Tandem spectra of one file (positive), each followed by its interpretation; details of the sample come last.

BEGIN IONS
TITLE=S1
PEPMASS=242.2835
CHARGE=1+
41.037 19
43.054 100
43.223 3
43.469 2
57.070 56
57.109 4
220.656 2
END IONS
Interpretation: The ion is C16H36N+. Likely class: Organonitrogen compounds. Confidence 1.00. RT = 9.8 min.
Peaks: m/z 43.054 C3H7+ | m/z 57.070 C4H9+

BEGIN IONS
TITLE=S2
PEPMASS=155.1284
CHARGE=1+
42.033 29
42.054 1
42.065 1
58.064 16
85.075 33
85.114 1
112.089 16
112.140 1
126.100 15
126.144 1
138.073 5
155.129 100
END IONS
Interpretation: Likely formula C7H14N4 ([M+H]+, ion C7H15N4+). This scan alone may not settle the call. Confidence 0.83. RT = 9.8 min.
Structure candidates for C7H14N4 [M+H]+, most likely first: 1,3,6,8-tetrazatricyclo[4.3.1.13,8]undecane, C1CN2CN3CN1CN(C2)C3 17% | 2-methyl-1,3,5,7-tetrazatricyclo[3.3.1.13,7]decane, CC1N2CN3CN(C2)CN1C3 7% | CN1CN2CC(=N)CN(C1)C2 (in silico) 3% | something else 73%
Peaks: m/z 42.033 C2H4N+ | m/z 58.064 C3H8N+ | m/z 85.075 C4H9N2+ | m/z 155.129 C7H15N4+ (precursor)

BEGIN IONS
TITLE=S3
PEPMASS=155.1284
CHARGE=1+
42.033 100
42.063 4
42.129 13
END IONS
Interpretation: Likely formula C7H14N4 ([M+H]+, ion C7H15N4+). This scan alone may not settle the call. Confidence 0.78. RT = 9.8 min.
Peaks: m/z 42.033 C2H4N+

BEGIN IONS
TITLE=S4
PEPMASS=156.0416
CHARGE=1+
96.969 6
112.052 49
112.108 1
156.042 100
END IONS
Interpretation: The ion is C3H11NO4P+. This scan alone may not settle the call. Confidence 0.93. RT = 9.8 min.
Peaks: m/z 96.969 H2O4P+ | m/z 156.042 C3H11NO4P+ (precursor)

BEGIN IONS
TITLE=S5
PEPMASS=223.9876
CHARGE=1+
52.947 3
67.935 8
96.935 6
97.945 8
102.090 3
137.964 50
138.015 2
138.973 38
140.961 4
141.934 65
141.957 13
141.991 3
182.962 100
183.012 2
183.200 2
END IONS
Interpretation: Reads as inorganic or metal-containing ion. Confidence 0.80. RT = 9.8 min

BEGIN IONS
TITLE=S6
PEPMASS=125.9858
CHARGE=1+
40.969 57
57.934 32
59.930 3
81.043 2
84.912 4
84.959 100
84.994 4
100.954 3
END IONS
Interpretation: Reads as inorganic or metal-containing ion. This scan alone may not settle the call. Confidence 0.77. RT = 9.9 min

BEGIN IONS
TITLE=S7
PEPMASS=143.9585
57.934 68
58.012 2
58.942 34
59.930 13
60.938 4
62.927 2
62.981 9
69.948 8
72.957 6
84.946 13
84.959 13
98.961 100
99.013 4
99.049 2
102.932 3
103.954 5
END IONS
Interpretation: Reads as inorganic or metal-containing ion. Confidence 0.80. RT = 9.9 min

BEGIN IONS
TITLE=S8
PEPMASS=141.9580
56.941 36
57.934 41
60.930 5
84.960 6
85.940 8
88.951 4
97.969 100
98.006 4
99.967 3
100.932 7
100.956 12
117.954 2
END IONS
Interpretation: Reads as inorganic or metal-containing ion. Confidence 0.80. RT = 9.9 min

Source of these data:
Species: Thapsia garganica
Preparation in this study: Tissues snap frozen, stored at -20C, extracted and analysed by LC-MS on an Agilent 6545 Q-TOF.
Project: Thapsia Chemical Defense
